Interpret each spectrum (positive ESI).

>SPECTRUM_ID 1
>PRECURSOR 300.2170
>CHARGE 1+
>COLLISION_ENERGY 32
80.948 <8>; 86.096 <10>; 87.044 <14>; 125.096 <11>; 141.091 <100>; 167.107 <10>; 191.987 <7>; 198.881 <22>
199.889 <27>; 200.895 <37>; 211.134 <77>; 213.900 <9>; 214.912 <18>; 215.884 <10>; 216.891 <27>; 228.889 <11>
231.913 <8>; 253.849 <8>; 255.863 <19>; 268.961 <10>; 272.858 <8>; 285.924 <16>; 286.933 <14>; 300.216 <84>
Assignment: Tentative composition C16H30NO4+. (p = 0.68). Elutes at 951 s.
Assigned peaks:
300.216 precursor
211.134 C12H19O3+ (C4H11NO lost)
167.107 C10H15O2+
141.091 C8H13O2+
125.096 C8H13O+
87.044 C4H7O2+

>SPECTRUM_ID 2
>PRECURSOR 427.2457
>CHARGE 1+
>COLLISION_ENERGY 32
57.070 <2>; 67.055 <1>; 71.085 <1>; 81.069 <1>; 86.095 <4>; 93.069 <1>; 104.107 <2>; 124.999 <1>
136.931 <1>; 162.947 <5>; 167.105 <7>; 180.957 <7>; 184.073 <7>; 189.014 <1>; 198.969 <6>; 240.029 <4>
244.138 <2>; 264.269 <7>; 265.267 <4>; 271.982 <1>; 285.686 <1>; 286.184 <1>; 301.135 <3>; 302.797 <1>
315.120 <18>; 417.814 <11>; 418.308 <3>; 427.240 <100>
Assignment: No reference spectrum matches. Formula: undetermined. Low-mass fragments fit 104.107 C5H14NO+, 71.085 C5H11+, 67.055 C5H7+, 57.070 C4H9+. Elutes at 952 s.

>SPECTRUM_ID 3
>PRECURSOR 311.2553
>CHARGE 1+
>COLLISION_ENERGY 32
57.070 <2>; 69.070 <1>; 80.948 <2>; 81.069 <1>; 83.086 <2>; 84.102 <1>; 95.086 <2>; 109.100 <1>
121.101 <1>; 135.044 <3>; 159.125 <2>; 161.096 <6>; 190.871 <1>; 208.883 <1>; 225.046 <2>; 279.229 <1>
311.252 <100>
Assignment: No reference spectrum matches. Formula: undetermined. Losses from the precursor: CH4O to 279.229. Low-mass fragments fit 95.086 C7H11+, 83.086 C6H11+, 69.070 C5H9+, 57.070 C4H9+. Elutes at 954 s.

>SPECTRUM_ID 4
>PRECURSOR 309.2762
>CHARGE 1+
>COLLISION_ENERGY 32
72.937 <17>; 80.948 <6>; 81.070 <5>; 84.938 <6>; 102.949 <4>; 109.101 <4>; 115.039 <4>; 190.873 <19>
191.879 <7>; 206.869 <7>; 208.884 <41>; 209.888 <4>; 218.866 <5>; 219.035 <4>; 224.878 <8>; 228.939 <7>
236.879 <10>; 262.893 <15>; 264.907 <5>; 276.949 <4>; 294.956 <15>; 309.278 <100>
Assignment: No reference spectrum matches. Formula: undetermined. Low-mass fragments fit 109.101 C8H13+, 81.070 C6H9+. The spectrum may be mixed. Elutes at 954 s.

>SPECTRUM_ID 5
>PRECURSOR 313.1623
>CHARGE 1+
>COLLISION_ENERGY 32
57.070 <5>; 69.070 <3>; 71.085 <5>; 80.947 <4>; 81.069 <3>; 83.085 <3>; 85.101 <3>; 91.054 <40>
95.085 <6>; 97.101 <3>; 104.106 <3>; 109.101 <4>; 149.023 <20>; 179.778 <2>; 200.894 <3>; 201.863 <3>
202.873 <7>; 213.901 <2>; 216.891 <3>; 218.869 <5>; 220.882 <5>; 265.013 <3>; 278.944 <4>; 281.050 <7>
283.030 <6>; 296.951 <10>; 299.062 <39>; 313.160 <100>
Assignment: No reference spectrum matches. Formula: undetermined. Low-mass fragments fit 109.101 C8H13+, 97.101 C7H13+, 91.054 C7H7+, 85.101 C6H13+, 83.085 C6H11+, 71.085 C5H11+, 69.070 C5H9+, 57.070 C4H9+. The spectrum may be mixed. Elutes at 951 s.

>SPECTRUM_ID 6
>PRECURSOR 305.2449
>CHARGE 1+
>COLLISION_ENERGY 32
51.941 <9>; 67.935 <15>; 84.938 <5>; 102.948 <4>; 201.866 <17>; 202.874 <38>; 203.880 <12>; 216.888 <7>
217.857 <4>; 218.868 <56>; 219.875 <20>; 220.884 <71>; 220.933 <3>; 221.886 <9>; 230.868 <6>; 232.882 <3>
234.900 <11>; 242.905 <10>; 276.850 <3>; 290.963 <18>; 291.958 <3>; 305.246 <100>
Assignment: The ion is C18H34NaO2+. This ion alone may not settle the call. Elutes at 953 s.

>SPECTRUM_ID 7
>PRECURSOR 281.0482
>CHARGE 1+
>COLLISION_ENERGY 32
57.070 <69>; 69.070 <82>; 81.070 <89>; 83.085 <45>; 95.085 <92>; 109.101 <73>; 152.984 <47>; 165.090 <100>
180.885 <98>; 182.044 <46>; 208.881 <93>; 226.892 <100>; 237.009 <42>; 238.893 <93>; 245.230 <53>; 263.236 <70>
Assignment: Likely inorganic or metal-containing ion. This scan alone may not settle the call. (p = 0.78). Elutes at 954 s.

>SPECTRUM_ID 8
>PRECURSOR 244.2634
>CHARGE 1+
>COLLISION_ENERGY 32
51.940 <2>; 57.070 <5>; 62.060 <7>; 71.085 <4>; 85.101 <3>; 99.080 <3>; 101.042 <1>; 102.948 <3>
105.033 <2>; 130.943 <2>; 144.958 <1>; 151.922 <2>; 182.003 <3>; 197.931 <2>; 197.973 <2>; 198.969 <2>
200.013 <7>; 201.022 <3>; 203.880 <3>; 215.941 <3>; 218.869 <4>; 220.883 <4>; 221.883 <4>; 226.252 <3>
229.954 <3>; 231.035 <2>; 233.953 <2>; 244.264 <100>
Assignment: Ion C15H34NO+, likely [M+H]+ of C15H33NO; structure open. Elutes at 951 s.

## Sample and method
MS platform: Thermo Q Exactive HF-X Orbitrap
Run type: pooled QC
This injection: material: Seminal plasma; chromatography: Reversed phase; Acquity UPLC HSS T3 C18 (100 x 2.1mm, 1.8um)
Title: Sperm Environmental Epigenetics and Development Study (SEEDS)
